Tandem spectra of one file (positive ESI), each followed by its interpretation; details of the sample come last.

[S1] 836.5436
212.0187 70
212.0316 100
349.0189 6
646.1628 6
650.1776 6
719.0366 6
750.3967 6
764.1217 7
Best ion formula, uncertain: C46H79NO10P+. tR 57 s.
Peak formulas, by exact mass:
  212.0187 C8H6NO6+
  212.0316 C5H11NO6P+

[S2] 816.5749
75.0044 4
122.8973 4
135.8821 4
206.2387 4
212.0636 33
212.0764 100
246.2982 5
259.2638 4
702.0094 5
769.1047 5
Best ion formula, uncertain: C44H83NO10P+. tR 8 s.
Peak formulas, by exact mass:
  212.0764 C6H14NO7+
  259.2638 C16H35O2+

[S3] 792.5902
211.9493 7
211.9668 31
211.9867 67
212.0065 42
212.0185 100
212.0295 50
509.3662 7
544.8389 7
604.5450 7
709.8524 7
Best ion formula, uncertain: C46H83NO7P+. tR 68 s.

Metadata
Organism: Saccharomyces cerevisiae
MS platform: Q Exactive
Sample metadata: material: yeast lipid extract spiked with target lipid standards; method: LC-MS PRM, Q Exactive HF, C18 reverse phase
Title: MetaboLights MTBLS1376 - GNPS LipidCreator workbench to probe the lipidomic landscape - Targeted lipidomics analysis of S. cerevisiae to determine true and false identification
Keywords: GNPS Metabolomics MetaboLights
Accession: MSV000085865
